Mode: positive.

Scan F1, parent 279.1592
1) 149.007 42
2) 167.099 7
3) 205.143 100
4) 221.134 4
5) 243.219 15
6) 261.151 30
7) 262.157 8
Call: Tentative composition C16H23O4+. A better scan would help confirm this. It comes off at 221 s.

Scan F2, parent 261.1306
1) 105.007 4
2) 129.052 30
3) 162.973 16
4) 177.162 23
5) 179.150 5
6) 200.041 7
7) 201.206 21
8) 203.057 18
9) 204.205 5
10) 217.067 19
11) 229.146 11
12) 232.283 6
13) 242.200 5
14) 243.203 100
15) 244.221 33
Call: Tentative composition C10H22NaO6+. This ion alone may not settle the call. Some main peaks are unassigned, so the spectrum may be mixed. It comes off at 200 s.

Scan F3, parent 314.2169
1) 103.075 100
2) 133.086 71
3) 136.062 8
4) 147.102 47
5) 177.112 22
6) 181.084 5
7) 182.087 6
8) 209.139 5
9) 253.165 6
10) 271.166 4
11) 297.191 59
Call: [M+NH4]+ of C13H28O7; best candidate, uncertain: hexaethylene glycol monomethyl ether, COCCOCCOCCOCCOCCOCCO. It comes off at 232 s.
Assigned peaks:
  297.191: C13H29O7+ (NH3 lost)
  253.165: C11H25O6+ (C2H7NO lost)
  209.139: C9H21O5+ (C4H11NO2 lost)
  147.102: C7H15O3+ (C6H17NO4 lost)
  133.086: C6H13O3+ (C7H19NO4 lost)
  103.075: C5H11O2+
Possible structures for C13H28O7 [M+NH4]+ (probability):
  hexaethylene glycol monomethyl ether, COCCOCCOCCOCCOCCOCCO 0.67
  other 0.33

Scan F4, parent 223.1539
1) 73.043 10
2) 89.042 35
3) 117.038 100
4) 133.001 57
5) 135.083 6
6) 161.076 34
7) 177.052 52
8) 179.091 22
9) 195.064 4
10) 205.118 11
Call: Composition C10H23O5+; not identified further. A better scan would help confirm this. Some main peaks are unassigned, so the spectrum may be mixed. It comes off at 234 s.

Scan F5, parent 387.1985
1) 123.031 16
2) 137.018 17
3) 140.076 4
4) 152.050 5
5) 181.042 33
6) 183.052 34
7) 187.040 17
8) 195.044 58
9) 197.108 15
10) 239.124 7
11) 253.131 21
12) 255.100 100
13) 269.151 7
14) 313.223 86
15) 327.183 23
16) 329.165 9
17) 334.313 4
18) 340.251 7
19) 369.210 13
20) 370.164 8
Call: Tentative composition C17H32NaO8+. A better scan would help confirm this. Some main peaks are unassigned, so the spectrum may be mixed. It comes off at 242 s.

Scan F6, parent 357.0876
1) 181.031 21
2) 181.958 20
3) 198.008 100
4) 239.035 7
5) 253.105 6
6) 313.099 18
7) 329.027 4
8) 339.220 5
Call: [M+Na]+ of C16H18N2O4S; probably Penicillin G, CC1(C)SC2C(NC(=O)Cc3ccccc3)C(=O)N2C1C(=O)O or a near isomer. Class: Peptidomimetics. A better scan would help confirm this. It comes off at 231 s.
Assigned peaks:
  313.099: C15H18N2NaO2S+ (CO2 lost)
  239.035: C9H12NaO4S+ (C7H6N2 lost)
Possible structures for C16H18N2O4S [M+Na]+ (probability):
  Penicillin G, CC1(C)SC2C(NC(=O)Cc3ccccc3)C(=O)N2C1C(=O)O 0.83
  other 0.17

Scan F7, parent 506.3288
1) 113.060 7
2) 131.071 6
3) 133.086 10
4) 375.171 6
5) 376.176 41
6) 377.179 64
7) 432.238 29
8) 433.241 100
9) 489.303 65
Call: Precursor loses NH3 to 489.303. Ranked ion formulas (unconfirmed): C29H48NO4S+, score 0.65; C23H49NNaO9+, score 0.35. Assuming C29H48NO4S+: main product ions: 489.303 C29H45O4S+, 433.241 C25H37O4S+, 377.179 C21H29O4S+, 131.071 C6H11O3+, 113.060 C6H9O2+. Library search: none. It comes off at 192 s.

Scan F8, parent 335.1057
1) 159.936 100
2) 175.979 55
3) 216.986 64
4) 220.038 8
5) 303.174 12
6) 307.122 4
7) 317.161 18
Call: Composition C16H19N2O4S+; not identified further. A better scan would help confirm this. Some main peaks are unassigned, so the spectrum may be mixed. It comes off at 230 s.

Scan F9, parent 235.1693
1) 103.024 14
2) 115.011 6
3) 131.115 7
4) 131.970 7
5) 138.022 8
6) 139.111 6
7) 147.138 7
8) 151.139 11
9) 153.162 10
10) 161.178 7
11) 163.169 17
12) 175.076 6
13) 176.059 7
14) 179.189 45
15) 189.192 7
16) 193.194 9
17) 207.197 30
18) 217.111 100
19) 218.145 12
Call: Tentative composition C15H23O2+. A better scan would help confirm this. Some main peaks are unassigned, so the spectrum may be mixed. It comes off at 224 s.

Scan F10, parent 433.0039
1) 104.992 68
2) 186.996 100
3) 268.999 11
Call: Likely salt cluster ion: C10H15O10Na6+. It comes off at 198 s.

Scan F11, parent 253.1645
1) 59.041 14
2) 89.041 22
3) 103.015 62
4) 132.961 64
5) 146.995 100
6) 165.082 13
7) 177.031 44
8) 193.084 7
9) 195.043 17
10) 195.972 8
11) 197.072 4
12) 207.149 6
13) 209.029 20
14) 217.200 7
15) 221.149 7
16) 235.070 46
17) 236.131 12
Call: Composition C11H25O6+; not identified further. A better scan would help confirm this. Some main peaks are unassigned, so the spectrum may be mixed. It comes off at 235 s.

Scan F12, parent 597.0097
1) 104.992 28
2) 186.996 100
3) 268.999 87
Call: Likely salt cluster ion: C14H21O14Na8+. It comes off at 199 s.

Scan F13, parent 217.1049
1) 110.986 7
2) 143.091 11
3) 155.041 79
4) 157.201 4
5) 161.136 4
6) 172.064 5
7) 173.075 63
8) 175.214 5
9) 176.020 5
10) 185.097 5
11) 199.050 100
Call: Tentative composition C9H14N4NaO+. A better scan would help confirm this. Some main peaks are unassigned, so the spectrum may be mixed. It comes off at 215 s.

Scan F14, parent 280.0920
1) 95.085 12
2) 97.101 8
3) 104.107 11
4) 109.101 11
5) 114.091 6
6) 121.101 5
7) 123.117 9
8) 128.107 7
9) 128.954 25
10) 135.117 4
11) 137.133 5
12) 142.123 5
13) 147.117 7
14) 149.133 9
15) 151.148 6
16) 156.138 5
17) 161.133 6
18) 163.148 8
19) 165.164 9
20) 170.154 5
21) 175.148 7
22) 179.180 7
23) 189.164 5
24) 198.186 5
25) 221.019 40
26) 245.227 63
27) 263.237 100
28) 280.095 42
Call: Composition C8H20NNaO6P+; not identified further. A better scan would help confirm this. It comes off at 205 s.

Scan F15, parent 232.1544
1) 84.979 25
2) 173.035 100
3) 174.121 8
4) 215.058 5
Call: Tentative composition C11H22NO4+. A better scan would help confirm this. Some main peaks are unassigned, so the spectrum may be mixed. It comes off at 213 s.

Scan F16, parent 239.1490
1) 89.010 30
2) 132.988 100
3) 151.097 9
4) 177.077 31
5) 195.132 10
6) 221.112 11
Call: Composition C10H23O6+; not identified further. A better scan would help confirm this. Some main peaks are unassigned, so the spectrum may be mixed. It comes off at 212 s.

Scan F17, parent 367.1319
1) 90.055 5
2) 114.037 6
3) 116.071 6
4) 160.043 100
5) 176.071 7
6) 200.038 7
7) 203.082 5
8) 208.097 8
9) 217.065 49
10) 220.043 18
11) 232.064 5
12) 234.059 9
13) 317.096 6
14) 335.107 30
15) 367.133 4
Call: [M+H]+ of C17H22N2O5S, probably COC(=O)C(NC(=O)Cc1ccccc1)C1NC(C(=O)O)C(C)(C)S1. Class: Carboxylic acids and derivatives. It comes off at 227 s.
Assigned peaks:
  367.133: C17H23N2O5S+ precursor
  335.107: C16H19N2O4S+ (CH4O lost)
  317.096: C16H17N2O3S+ (CH6O2 lost)
  234.059: C12H12NO2S+ (C5H11NO3 lost)
  232.064: C9H14NO4S+ (*C(C(=O)OC)C1NC(C(=O)O)C(C)(C)S1)
  220.043: C11H10NO2S+ (C6H13NO3 lost)
  208.097: C11H14NO3+ (*C(NC(=O)Cc1ccccc1)C(=O)OC)
  203.082: C11H11N2O2+ (C6H12O3S lost)
  200.038: C8H10NO3S+ (C9H13NO2 lost)
  176.071: C10H10NO2+ (C7H13NO3S lost)
  160.043: C6H10NO2S+ (*C1NC(C(=O)O)C(C)(C)S1)
  116.071: C5H10NO2+
  114.037: C5H8NS+
  90.055: C3H8NO2+
Possible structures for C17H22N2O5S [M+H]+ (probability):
  COC(=O)C(NC(=O)Cc1ccccc1)C1NC(C(=O)O)C(C)(C)S1 0.72
  other 0.28

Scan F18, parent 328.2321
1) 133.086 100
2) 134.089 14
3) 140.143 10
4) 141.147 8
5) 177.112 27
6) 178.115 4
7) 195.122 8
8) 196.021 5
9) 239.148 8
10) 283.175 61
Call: Ion C14H34NO7+, likely [M+NH4]+ of C14H30O7; structure open. Class: Organooxygen compounds. It comes off at 193 s.
Assigned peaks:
  283.175: C12H27O7+ (C2H7N lost)
  239.148: C10H23O6+ (C4H11NO lost)
  195.122: C8H19O5+ (C6H15NO2 lost)
  177.112: C8H17O4+ (C6H17NO3 lost)
  133.086: C6H13O3+ (C8H21NO4 lost)
Possible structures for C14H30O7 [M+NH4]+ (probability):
  CCOCCOCCOCCOCCOCCOCCO 0.47
  other 0.53

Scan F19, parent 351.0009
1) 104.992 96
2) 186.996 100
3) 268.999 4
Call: Likely salt cluster ion: C8H12O8Na5+. It comes off at 199 s.

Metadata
Sample origin: Homo sapiens
Acquired on: LTQ Orbitrap Velos
Preparation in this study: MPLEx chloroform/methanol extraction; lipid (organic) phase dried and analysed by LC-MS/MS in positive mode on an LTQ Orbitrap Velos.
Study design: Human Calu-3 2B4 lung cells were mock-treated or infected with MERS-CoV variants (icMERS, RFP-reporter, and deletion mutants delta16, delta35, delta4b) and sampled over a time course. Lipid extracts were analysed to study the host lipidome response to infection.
Time: 3 hours
Method: lipidomics, positive mode
Material: Calu-3 2B4 cells
Treatment: MERS-CoV expressing RFP infection
Title: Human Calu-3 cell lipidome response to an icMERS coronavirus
